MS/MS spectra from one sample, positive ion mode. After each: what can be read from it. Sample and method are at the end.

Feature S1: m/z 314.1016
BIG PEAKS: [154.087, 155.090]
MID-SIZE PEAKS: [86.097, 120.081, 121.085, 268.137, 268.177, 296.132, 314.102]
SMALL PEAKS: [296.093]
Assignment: Tentative composition C17H16NO5+. Another ion of the same compound would help confirm this. Elutes at 549 s.

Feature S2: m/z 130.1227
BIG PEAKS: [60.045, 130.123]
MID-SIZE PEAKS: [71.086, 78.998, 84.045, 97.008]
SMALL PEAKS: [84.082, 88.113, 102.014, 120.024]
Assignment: Ion C7H16NO+, likely [M+H]+ of C7H15NO; structure open. Elutes at 549 s.

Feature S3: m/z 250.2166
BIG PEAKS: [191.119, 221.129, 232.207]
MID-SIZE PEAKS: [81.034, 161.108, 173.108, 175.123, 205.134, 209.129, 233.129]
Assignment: Tentative composition C16H28NO+. Some main peaks are unassigned, so the spectrum may be mixed. Elutes at 550 s.

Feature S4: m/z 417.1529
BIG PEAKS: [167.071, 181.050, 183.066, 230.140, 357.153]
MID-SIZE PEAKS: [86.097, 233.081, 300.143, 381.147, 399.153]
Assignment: Fragments with one fitting formula: 167.071 C9H11O3+, 86.097 C5H12N+. Elutes at 550 s.

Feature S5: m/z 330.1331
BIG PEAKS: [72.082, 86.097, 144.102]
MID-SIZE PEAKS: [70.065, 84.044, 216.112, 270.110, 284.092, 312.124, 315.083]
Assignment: Tentative composition C18H20NO5+. Elutes at 550 s.
Fragment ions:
312.124: C18H18NO4+
144.102: C7H14NO2+
86.097: C5H12N+
84.044: C4H6NO+
72.082: C4H10N+
70.065: C4H8N+

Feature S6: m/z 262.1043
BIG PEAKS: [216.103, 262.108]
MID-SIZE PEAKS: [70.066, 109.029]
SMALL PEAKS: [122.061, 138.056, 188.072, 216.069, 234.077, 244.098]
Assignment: Ion C14H16NO4+, likely [M+H]+ of C14H15NO4; structure open. Elutes at 550 s.
Fragment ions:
262.108: C14H16NO4+ (precursor)
244.098: C14H14NO3+
216.103: C13H14NO2+
138.056: C7H8NO2+
122.061: C7H8NO+
109.029: C6H5O2+
70.066: C4H8N+

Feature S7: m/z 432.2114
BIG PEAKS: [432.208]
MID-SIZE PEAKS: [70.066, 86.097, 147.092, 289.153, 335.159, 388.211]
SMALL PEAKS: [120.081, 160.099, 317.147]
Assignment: Fragments with one fitting formula: 147.092 C9H11N2+, 120.081 C8H10N+, 86.097 C5H12N+. Elutes at 550 s.

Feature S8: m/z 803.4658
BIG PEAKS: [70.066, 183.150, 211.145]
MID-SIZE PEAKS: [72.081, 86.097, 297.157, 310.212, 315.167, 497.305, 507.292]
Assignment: Tentative composition C39H63N8O10+. Elutes at 550 s.
Fragment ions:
497.305: C18H41N8O8+
211.145: C11H19N2O2+
183.150: C10H19N2O+
86.097: C5H12N+
72.081: C4H10N+
70.066: C4H8N+

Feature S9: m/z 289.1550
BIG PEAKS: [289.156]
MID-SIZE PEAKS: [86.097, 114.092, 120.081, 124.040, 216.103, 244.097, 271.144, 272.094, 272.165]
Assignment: Mass differences fit C2H7N to 244.097. Fragments with one fitting formula: 124.040 C6H6NO2+, 120.081 C8H10N+, 114.092 C6H12NO+, 86.097 C5H12N+. Elutes at 550 s.

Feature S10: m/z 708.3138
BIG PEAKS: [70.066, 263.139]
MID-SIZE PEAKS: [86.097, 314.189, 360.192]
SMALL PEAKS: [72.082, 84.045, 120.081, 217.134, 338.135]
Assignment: Tentative composition C38H42N7O7+. Elutes at 550 s.
Fragment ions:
360.192: C17H24N6O3+•
338.135: C15H20N3O6+
263.139: C14H19N2O3+
217.134: C13H17N2O+
120.081: C8H10N+
86.097: C5H12N+
84.045: C4H6NO+
72.082: C4H10N+
70.066: C4H8N+

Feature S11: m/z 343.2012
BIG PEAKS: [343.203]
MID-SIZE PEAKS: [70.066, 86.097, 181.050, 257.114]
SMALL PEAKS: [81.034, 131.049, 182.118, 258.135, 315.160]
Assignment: Tentative composition C20H27N2O3+. Elutes at 550 s.
Fragment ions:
343.203: C20H27N2O3+ (precursor)
182.118: C10H16NO2+
131.049: C9H7O+
86.097: C5H12N+
81.034: C5H5O+
70.066: C4H8N+

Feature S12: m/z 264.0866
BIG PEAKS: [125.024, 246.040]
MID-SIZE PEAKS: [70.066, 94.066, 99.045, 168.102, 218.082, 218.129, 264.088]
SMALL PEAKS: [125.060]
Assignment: Ion C13H14NO5+, likely [M+H]+ of C13H13NO5; structure open. Elutes at 550 s.
Fragment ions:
264.088: C13H14NO5+ (precursor)
218.082: C12H12NO3+
125.060: C7H9O2+
125.024: C6H5O3+
99.045: C5H7O2+
94.066: C6H8N+
70.066: C4H8N+

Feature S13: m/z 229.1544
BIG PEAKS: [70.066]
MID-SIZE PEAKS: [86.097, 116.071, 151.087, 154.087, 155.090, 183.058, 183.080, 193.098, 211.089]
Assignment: Ion C11H21N2O3+, likely [M+H]+ of C11H20N2O3; structure open. Class: Carboxylic acids and derivatives. Elutes at 551 s.
Fragment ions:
154.087: C8H12NO2+
151.087: C8H11N2O+
116.071: C5H10NO2+
86.097: C5H12N+
70.066: C4H8N+

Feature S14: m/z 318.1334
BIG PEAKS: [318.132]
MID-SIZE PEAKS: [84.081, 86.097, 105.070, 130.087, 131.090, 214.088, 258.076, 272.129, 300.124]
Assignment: Mass differences fit H2O to 300.124, CH2O2 to 272.129. Candidate ion formulas, none certain: C17H20NO5+ (score 0.95, explains 59%). The first would be C17H19NO5 as [M+H]+. Assuming C17H20NO5+: assigned ions: 300.124 C17H18NO4+, 272.129 C16H18NO3+, 214.088 C13H12NO2+, 130.087 C6H12NO2+, 105.070 C8H9+, 86.097 C5H12N+, 84.081 C5H10N+. Elutes at 551 s.

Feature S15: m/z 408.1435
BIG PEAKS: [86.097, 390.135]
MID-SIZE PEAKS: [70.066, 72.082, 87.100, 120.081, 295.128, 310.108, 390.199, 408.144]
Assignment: Mass differences fit H2O to 390.135. Fragments with one fitting formula: 120.081 C8H10N+, 86.097 C5H12N+, 70.066 C4H8N+. Elutes at 551 s.

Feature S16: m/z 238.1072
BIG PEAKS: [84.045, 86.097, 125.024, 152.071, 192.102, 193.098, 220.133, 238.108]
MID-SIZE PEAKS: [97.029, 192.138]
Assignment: Ion C12H16NO4+, likely [M+H]+ of C12H15NO4; structure open. Elutes at 551 s.
Fragment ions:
238.108: C12H16NO4+ (precursor)
192.102: C11H14NO2+
152.071: C8H10NO2+
125.024: C6H5O3+
97.029: C5H5O2+
86.097: C5H12N+
84.045: C4H6NO+

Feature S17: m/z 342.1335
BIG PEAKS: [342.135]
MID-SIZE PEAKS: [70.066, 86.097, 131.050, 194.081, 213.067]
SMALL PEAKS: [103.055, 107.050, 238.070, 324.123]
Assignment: Tentative composition C19H20NO5+. A better scan would help confirm this. Elutes at 551 s.
Fragment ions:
342.135: C19H20NO5+ (precursor)
324.123: C19H18NO4+
194.081: C10H12NO3+
131.050: C9H7O+
107.050: C7H7O+
103.055: C8H7+
86.097: C5H12N+
70.066: C4H8N+

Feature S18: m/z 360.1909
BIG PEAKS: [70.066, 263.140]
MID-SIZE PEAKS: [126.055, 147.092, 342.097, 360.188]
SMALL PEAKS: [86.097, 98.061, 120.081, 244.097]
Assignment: [M+H]+ of C19H25N3O4; a weak lead is Pro-Pro-Phe, O=C(O)C(Cc1ccccc1)NC(=O)C1CCCN1C(=O)C1CCCN1 or something close to it. Elutes at 551 s.
Fragment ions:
263.140: C14H19N2O3+
244.097: C14H14NO3+
147.092: C9H11N2+
126.055: C6H8NO2+
120.081: C8H10N+
98.061: C5H8NO+
86.097: C5H12N+
70.066: C4H8N+
Candidates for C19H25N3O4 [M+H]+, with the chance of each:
Pro-Pro-Phe, O=C(O)C(Cc1ccccc1)NC(=O)C1CCCN1C(=O)C1CCCN1: 49%
not listed: 51%

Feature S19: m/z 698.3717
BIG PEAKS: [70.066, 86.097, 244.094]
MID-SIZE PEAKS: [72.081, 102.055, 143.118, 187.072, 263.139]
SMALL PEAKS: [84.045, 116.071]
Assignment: Ion C31H52N7O11+, likely [M+H]+ of C31H51N7O11; structure open. Elutes at 551 s.
Fragment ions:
263.139: C12H17N5O2+•
244.094: C9H14N3O5+
187.072: C7H11N2O4+
143.118: C7H15N2O+
116.071: C5H10NO2+
102.055: C4H8NO2+
86.097: C5H12N+
84.045: C4H6NO+
72.081: C4H10N+
70.066: C4H8N+

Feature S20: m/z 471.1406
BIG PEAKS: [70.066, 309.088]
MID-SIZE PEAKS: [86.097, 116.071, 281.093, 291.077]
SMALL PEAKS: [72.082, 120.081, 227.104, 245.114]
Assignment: Fragments with one fitting formula: 120.081 C8H10N+, 116.071 C5H10NO2+, 86.097 C5H12N+, 72.082 C4H10N+, 70.066 C4H8N+. Elutes at 551 s.

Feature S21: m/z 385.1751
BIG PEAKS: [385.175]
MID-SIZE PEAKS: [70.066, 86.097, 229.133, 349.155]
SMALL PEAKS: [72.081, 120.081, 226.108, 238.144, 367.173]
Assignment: Tentative composition C21H25N2O5+. Elutes at 551 s.
Fragment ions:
385.175: C21H25N2O5+ (precursor)
238.144: C13H20NO3+
226.108: C11H16NO4+
120.081: C8H10N+
86.097: C5H12N+
72.081: C4H10N+
70.066: C4H8N+

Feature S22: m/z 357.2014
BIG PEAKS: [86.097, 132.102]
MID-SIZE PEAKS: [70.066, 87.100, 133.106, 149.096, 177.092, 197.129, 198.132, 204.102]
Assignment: Tentative composition C17H29N2O6+. Another ion of the same compound would help confirm this. Elutes at 551 s.
Fragment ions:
197.129: C10H17N2O2+
177.092: C11H13O2+
149.096: C10H13O+
132.102: C6H14NO2+
86.097: C5H12N+
70.066: C4H8N+

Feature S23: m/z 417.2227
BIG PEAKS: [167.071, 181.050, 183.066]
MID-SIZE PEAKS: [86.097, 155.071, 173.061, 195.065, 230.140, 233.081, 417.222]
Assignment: Tentative composition C19H33N2O8+. Elutes at 552 s.
Fragment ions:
417.222: C19H33N2O8+ (precursor)
230.140: C11H20NO4+
183.066: C9H11O4+
181.050: C9H9O4+
173.061: C11H9O2+
167.071: C9H11O3+
155.071: C8H11O3+
86.097: C5H12N+

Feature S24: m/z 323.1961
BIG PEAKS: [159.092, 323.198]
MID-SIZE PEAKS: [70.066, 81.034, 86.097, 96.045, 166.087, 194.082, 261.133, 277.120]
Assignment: Tentative composition C17H27N2O4+. A better scan would help confirm this. Elutes at 552 s.
Fragment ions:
323.198: C17H27N2O4+ (precursor)
194.082: C10H12NO3+
166.087: C9H12NO2+
159.092: C10H11N2+
96.045: C5H6NO+
86.097: C5H12N+
81.034: C5H5O+
70.066: C4H8N+

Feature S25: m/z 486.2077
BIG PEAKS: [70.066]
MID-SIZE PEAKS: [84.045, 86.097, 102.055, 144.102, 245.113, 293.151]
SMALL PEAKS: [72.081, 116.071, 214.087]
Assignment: Fragments with one fitting formula: 144.102 C7H14NO2+, 116.071 C5H10NO2+, 102.055 C4H8NO2+, 84.045 C4H6NO+, 72.081 C4H10N+. Elutes at 552 s.

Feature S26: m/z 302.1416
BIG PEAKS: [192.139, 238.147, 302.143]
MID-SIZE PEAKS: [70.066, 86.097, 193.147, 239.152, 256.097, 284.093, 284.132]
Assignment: Mass differences fit H2O to 284.132. Fragments with one fitting formula: 86.097 C5H12N+. Elutes at 552 s.

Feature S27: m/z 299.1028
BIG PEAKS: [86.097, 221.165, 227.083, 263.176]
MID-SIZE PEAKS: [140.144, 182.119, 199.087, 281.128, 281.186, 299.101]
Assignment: Tentative composition C16H15N2O4+. Elutes at 552 s.

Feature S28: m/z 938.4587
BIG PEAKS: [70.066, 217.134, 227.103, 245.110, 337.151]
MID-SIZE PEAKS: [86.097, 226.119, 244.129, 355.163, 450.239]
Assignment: Fragments with one fitting formula: 86.097 C5H12N+, 70.066 C4H8N+. Elutes at 552 s.

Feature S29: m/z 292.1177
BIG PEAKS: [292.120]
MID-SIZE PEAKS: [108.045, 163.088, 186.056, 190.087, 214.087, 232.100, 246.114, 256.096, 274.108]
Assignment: Tentative composition C15H18NO5+. Elutes at 552 s.
Fragment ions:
292.120: C15H18NO5+ (precursor)
274.108: C15H16NO4+
246.114: C14H16NO3+
214.087: C13H12NO2+
190.087: C11H12NO2+
186.056: C11H8NO2+
108.045: C6H6NO+

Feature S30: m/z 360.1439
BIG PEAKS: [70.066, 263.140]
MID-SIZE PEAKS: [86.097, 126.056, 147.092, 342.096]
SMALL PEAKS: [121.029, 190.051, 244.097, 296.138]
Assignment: Tentative composition C19H22NO6+. This spectrum alone may not be enough to confirm it. Elutes at 552 s.

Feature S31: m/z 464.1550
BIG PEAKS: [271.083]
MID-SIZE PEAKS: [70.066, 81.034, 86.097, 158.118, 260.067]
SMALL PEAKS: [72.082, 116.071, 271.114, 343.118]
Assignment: Fragments with one fitting formula: 158.118 C8H16NO2+, 116.071 C5H10NO2+, 86.097 C5H12N+, 81.034 C5H5O+, 70.066 C4H8N+. Elutes at 552 s.

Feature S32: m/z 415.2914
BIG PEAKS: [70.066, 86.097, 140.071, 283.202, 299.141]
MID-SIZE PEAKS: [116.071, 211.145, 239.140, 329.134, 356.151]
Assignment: Fragments with one fitting formula: 140.071 C7H10NO2+, 116.071 C5H10NO2+, 86.097 C5H12N+. Candidate ion formulas, none certain: C20H39N4O5+ (score 0.18, explains 58%). Elutes at 552 s.

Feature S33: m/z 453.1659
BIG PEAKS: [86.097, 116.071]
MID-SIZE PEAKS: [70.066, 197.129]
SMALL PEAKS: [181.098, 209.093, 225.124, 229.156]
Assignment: Fragments with one fitting formula: 116.071 C5H10NO2+, 86.097 C5H12N+, 70.066 C4H8N+. Candidate ion formulas, none certain: C24H25N2O7+ (score 0.35, explains 89%). Elutes at 553 s.

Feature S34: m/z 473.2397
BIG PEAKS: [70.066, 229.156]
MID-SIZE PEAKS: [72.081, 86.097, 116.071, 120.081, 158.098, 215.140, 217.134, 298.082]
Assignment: Fragments with one fitting formula: 158.098 C11H12N+, 120.081 C8H10N+, 116.071 C5H10NO2+, 86.097 C5H12N+, 72.081 C4H10N+, 70.066 C4H8N+. Elutes at 553 s.

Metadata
Source given for the study: cereal vinegar sediment (food)
MS platform: Q Exactive HF-X
Run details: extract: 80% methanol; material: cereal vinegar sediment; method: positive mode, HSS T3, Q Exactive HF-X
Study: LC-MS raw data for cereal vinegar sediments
